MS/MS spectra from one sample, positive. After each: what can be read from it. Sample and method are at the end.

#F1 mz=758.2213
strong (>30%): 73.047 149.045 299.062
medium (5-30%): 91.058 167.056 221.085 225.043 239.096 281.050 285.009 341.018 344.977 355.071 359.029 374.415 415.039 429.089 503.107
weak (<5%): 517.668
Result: Small ions: 167.056 C6H7N4O2+, 149.045 C5H9O5+. No confident formula. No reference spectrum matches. tR 0.1 min. Collision energy 30.

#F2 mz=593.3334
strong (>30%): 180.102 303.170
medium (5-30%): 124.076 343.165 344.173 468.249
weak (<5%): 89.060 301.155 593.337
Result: Tentatively Urobilinogen, CCC1=C(C)C(Cc2[nH]c(Cc3[nH]c(CC4NC(=O)C(C)=C4CC)c(C)c3CCC(=O)O)c(CCC(=O)O)c2C)NC1=O (C33H44N4O6, [M+H]+). tR 1.4 min. Collision energy 30.
Chance of each structure for C33H44N4O6 [M+H]+: Urobilinogen, CCC1=C(C)C(Cc2[nH]c(Cc3[nH]c(CC4NC(=O)C(C)=C4CC)c(C)c3CCC(=O)O)c(CCC(=O)O)c2C)NC1=O: 0.70; CCC1=C(C)C(Cc2[nH]c(Cc3[nH]c(CC4NC(=O)C(CC)=C4C)c(C)c3CCC(=O)O)c(CCC(=O)O)c2C)NC1=O: 0.06; something else: 0.24
Peak formulas, by exact mass: 124.076: C7H10NO+; 180.102: C10H14NO2+; 301.155: C17H21N2O3+; 303.170: C17H23N2O3+; 343.165: C19H23N2O4+; 468.249: C26H34N3O5+ (loss of C7H11NO); 593.337: C33H45N4O6+ precursor

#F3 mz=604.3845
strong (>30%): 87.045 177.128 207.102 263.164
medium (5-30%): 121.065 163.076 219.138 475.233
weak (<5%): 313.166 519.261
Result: [M+NH4]+ of C34H50O8, probably Cc1cc(CCC(=O)OCCOCCOCCOC(=O)CCc2cc(C)c(O)c(C(C)(C)C)c2)cc(C(C)(C)C)c1O. Likely class: Benzene and substituted derivatives. tR 1.2 min. Collision energy 30.
Chance of each structure for C34H50O8 [M+NH4]+: Cc1cc(CCC(=O)OCCOCCOCCOC(=O)CCc2cc(C)c(O)c(C(C)(C)C)c2)cc(C(C)(C)C)c1O: 0.84; something else: 0.16
Peak formulas, by exact mass: 87.045: C4H7O2+; 121.065: C8H9O+; 163.076: C10H11O2+; 177.128: C12H17O+ (piece *Cc1cc(C)c(O)c(C(C)(C)C)c1); 207.102: C12H15O3+; 219.138: C14H19O2+ (piece *C(=O)CCc1cc(C)c(O)c(C(C)(C)C)c1); 263.164: C16H23O3+ (piece *CCOC(=O)CCc1cc(C)c(O)c(C(C)(C)C)c1); 475.233: C26H35O8+ (loss of C8H19N)

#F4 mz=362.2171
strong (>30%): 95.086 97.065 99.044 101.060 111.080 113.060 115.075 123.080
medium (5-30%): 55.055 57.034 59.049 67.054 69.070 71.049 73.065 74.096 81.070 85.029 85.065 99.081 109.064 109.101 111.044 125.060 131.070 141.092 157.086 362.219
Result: Likely formula C17H28O7 ([M+NH4]+, ion C17H32NO7+). tR 1.3 min. Collision energy 30.
Peak formulas, by exact mass: 55.055: C4H7+; 57.034: C3H5O+; 59.049: C3H7O+; 67.054: C5H7+; 69.070: C5H9+; 71.049: C4H7O+; 73.065: C4H9O+; 81.070: C6H9+; 85.029: C4H5O2+; 85.065: C5H9O+; 95.086: C7H11+; 97.065: C6H9O+; 99.044: C5H7O2+; 99.081: C6H11O+; 101.060: C5H9O2+; 109.064: C7H9O+; 109.101: C8H13+; 111.044: C6H7O2+; 111.080: C7H11O+; 113.060: C6H9O2+; 115.075: C6H11O2+; 123.080: C8H11O+; 125.060: C7H9O2+; 131.070: C6H11O3+; 141.092: C8H13O2+; 157.086: C8H13O3+; 362.219: C17H32NO7+ precursor

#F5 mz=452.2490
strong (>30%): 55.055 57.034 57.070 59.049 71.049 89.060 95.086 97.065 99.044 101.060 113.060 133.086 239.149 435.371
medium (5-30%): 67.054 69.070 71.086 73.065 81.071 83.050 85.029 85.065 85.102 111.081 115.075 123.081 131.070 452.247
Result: Formula candidates: C20H38NO10+ (score 0.87, explains 95%). Under C20H38NO10+: peaks explained: 239.149 C10H23O6+, 133.086 C6H13O3+, 131.070 C6H11O3+, 123.081 C8H11O+, 115.075 C6H11O2+, 113.060 C6H9O2+, 111.081 C7H11O+, 101.060 C5H9O2+, 99.044 C5H7O2+, 97.065 C6H9O+, 95.086 C7H11+, 89.060 C4H9O2+, 85.102 C6H13+, 85.065 C5H9O+, 85.029 C4H5O2+, 83.050 C5H7O+, 81.071 C6H9+, 73.065 C4H9O+, 71.086 C5H11+, 71.049 C4H7O+, 69.070 C5H9+, 67.054 C5H7+, 59.049 C3H7O+, 57.070 C4H9+, 57.034 C3H5O+, 55.055 C4H7+. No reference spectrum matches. tR 1.3 min. Collision energy 30.

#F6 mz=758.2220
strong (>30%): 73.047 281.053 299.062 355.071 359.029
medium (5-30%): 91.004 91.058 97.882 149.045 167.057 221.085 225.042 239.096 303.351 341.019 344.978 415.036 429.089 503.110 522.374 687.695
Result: Small ions: 167.057 C6H7N4O2+, 149.045 C5H9O5+. No confident formula. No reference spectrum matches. tR 0.9 min. Collision energy 30.

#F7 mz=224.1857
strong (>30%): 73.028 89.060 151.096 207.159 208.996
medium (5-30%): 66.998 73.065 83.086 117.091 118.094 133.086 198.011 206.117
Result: [M+NH4]+ of C10H22O4; a weak lead is Triethylene glycol monobutyl ether, CCCCOCCOCCOCCO or something close to it. tR 1.5 min. Collision energy 30.
Chance of each structure for C10H22O4 [M+NH4]+: Triethylene glycol monobutyl ether, CCCCOCCOCCOCCO: 0.33; something else: 0.67
Peak formulas, by exact mass: 73.028: C3H5O2+ (loss of C7H21NO2); 73.065: C4H9O+ (loss of C6H17NO3); 83.086: C6H11+ (loss of C4H15NO4); 89.060: C4H9O2+ (loss of C6H17NO2); 117.091: C6H13O2+ (loss of C4H13NO2); 151.096: C6H15O4+ (loss of C4H11N); 207.159: C10H23O4+ (loss of NH3)

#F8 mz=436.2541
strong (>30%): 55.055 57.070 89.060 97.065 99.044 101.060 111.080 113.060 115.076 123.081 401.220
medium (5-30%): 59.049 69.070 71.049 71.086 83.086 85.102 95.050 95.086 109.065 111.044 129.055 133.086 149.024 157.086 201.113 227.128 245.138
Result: Likely formula C20H34O9 ([M+NH4]+, ion C20H38NO9+). tR 1.4 min. Collision energy 30.
Peak formulas, by exact mass: 55.055: C4H7+; 57.070: C4H9+; 59.049: C3H7O+; 69.070: C5H9+; 71.049: C4H7O+; 71.086: C5H11+; 83.086: C6H11+; 85.102: C6H13+; 89.060: C4H9O2+; 95.050: C6H7O+; 95.086: C7H11+; 97.065: C6H9O+; 99.044: C5H7O2+; 101.060: C5H9O2+; 109.065: C7H9O+; 111.044: C6H7O2+; 111.080: C7H11O+; 113.060: C6H9O2+; 115.076: C6H11O2+; 123.081: C8H11O+; 129.055: C6H9O3+; 133.086: C6H13O3+; 149.024: C8H5O3+; 157.086: C8H13O3+; 227.128: C12H19O4+; 245.138: C12H21O5+ (loss of C8H17NO4)

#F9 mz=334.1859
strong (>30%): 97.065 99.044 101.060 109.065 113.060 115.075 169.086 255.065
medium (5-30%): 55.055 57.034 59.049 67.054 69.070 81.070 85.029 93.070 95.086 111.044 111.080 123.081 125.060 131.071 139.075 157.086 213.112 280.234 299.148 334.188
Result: Likely formula C15H24O7 ([M+NH4]+, ion C15H28NO7+). tR 1.4 min. Collision energy 30.
Peak formulas, by exact mass: 55.055: C4H7+; 57.034: C3H5O+; 59.049: C3H7O+; 67.054: C5H7+; 69.070: C5H9+; 81.070: C6H9+; 85.029: C4H5O2+; 93.070: C7H9+; 95.086: C7H11+; 97.065: C6H9O+; 99.044: C5H7O2+; 101.060: C5H9O2+; 109.065: C7H9O+; 111.044: C6H7O2+; 111.080: C7H11O+; 113.060: C6H9O2+; 115.075: C6H11O2+; 123.081: C8H11O+; 125.060: C7H9O2+; 131.071: C6H11O3+; 139.075: C8H11O2+ (loss of C7H17NO5); 157.086: C8H13O3+ (loss of C7H15NO4); 169.086: C9H13O3+ (loss of C6H15NO4); 213.112: C11H17O4+ (loss of C4H11NO3); 299.148: C15H23O6+ (loss of H2O + NH3); 334.188: C15H28NO7+ precursor

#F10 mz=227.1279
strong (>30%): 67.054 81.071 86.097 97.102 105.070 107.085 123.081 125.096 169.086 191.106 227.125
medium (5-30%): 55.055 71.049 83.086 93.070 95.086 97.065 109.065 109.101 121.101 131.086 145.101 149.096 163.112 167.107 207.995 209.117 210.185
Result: Losses from the precursor: H2O to 209.117, 2 H2O to 191.106, CH2O2 + H2O to 163.112, C6H10O4 to 81.071. Small ions: 167.107 C10H15O2+, 163.112 C11H15O+, 149.096 C10H13O+, 125.096 C8H13O+, 123.081 C8H11O+, 121.101 C9H13+, 109.101 C8H13+, 109.065 C7H9O+, 107.085 C8H11+, 105.070 C8H9+, 97.102 C7H13+, 97.065 C6H9O+, 95.086 C7H11+, 93.070 C7H9+, 86.097 C5H12N+, 83.086 C6H11+, 71.049 C4H7O+, 67.054 C5H7+, 55.055 C4H7+. No confident formula. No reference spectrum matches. tR 1.5 min. Collision energy 30.

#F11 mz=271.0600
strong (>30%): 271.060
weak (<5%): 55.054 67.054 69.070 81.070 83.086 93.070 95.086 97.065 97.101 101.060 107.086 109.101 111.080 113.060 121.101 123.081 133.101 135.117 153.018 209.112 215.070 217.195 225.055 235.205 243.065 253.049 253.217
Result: Ion formula C15H11O5+; adduct and structure open. tR 1.4 min. Collision energy 30.

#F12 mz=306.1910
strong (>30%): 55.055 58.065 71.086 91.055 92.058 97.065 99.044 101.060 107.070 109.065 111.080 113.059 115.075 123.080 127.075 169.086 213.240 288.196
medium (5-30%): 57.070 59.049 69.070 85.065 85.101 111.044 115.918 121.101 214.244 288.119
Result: Ion formula C14H28NO6+; adduct and structure open. A better scan would help confirm this. tR 1.4 min. Collision energy 30.
Peak formulas, by exact mass: 55.055: C4H7+; 57.070: C4H9+; 59.049: C3H7O+; 69.070: C5H9+; 71.086: C5H11+; 85.065: C5H9O+; 85.101: C6H13+; 91.055: C7H7+; 97.065: C6H9O+; 99.044: C5H7O2+; 101.060: C5H9O2+; 107.070: C4H11O3+ (loss of C10H17NO3); 109.065: C7H9O+ (loss of C7H19NO5); 111.044: C6H7O2+ (loss of C8H21NO4); 111.080: C7H11O+ (loss of C7H17NO5); 113.059: C6H9O2+ (loss of C8H19NO4); 115.075: C6H11O2+ (loss of C8H17NO4); 121.101: C9H13+ (loss of C5H15NO6); 123.080: C8H11O+ (loss of C6H17NO5); 127.075: C7H11O2+ (loss of C7H17NO4)

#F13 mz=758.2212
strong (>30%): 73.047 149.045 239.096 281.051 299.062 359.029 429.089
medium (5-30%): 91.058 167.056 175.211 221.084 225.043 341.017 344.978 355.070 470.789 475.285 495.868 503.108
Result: Small ions: 167.056 C6H7N4O2+, 149.045 C5H9O5+. No confident formula. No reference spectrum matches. tR 0.8 min. Collision energy 30.

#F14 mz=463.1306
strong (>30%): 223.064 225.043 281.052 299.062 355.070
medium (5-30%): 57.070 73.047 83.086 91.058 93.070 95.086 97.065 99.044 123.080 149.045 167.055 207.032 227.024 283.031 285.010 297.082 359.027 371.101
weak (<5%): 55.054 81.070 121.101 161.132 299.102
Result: Small ions: 149.045 C5H9O5+, 123.080 C8H11O+, 99.044 C5H7O2+, 97.065 C6H9O+, 95.086 C7H11+, 93.070 C7H9+, 83.086 C6H11+, 57.070 C4H9+. No confident formula. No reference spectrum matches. tR 1.3 min. Collision energy 30.

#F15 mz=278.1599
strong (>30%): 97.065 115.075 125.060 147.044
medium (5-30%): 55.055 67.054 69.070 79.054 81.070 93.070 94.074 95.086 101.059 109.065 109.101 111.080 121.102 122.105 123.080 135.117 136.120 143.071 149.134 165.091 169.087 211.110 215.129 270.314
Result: Likely formula C12H20O6 ([M+NH4]+, ion C12H24NO6+). tR 1.5 min. Collision energy 30.
Peak formulas, by exact mass: 55.055: C4H7+; 67.054: C5H7+; 69.070: C5H9+; 79.054: C6H7+ (loss of C6H17NO6); 81.070: C6H9+ (loss of C6H15NO6); 93.070: C7H9+ (loss of C5H15NO6); 95.086: C7H11+ (loss of C5H13NO6); 97.065: C6H9O+ (loss of C6H15NO5); 101.059: C5H9O2+ (loss of C7H15NO4); 109.065: C7H9O+ (loss of C5H15NO5); 109.101: C8H13+ (loss of C4H11NO6); 111.080: C7H11O+ (loss of C5H13NO5); 115.075: C6H11O2+ (loss of C6H13NO4); 121.102: C9H13+ (loss of C3H11NO6); 123.080: C8H11O+ (loss of C4H13NO5); 125.060: C7H9O2+ (loss of C5H15NO4); 135.117: C10H15+ (loss of C2H9NO6); 143.071: C7H11O3+ (loss of C5H13NO3); 147.044: C9H7O2+ (loss of C3H17NO4); 165.091: C10H13O2+ (loss of C2H11NO4)

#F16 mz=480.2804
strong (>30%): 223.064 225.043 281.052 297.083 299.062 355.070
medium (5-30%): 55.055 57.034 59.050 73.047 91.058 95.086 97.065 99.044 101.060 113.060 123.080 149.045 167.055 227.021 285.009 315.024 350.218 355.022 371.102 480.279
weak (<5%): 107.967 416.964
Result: Small ions: 123.080 C8H11O+, 113.060 C6H9O2+, 101.060 C5H9O2+, 99.044 C5H7O2+, 97.065 C6H9O+, 95.086 C7H11+, 59.050 C3H7O+, 57.034 C3H5O+, 55.055 C4H7+. No confident formula. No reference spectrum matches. The spectrum may be mixed. tR 1.2 min. Collision energy 30.

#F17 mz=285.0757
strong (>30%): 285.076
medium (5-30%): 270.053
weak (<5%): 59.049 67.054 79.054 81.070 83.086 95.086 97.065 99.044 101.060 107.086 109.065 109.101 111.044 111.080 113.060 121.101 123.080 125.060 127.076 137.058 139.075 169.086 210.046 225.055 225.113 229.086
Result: Ion formula C16H13O5+; adduct and structure open. tR 1.4 min. Collision energy 30.

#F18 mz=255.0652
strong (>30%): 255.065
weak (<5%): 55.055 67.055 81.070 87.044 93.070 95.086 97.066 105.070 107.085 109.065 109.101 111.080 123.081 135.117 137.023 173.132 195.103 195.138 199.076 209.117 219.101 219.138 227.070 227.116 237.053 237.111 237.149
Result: Best ion formula, uncertain: C15H11O4+. tR 1.5 min. Collision energy 30.

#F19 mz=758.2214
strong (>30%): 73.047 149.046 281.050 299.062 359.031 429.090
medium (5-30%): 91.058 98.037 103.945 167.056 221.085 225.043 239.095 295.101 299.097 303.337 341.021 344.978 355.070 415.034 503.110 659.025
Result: Small ions: 167.056 C6H7N4O2+, 149.046 C6H5N4O+. No confident formula. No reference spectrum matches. tR 0.5 min. Collision energy 30.

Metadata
MS platform: Thermo Q Exactive HF hybrid Orbitrap
Sample: run type: pooled QC; chromatography: HILIC; XBridge BEH Amide (100 x 2.1mm,2.5um); material: Feces
Data set: Short-term alterations in dietary amino acids override host genetic susceptibility and reveal mechanisms of Salmonella Typhimurium small intestine colonization
Accession: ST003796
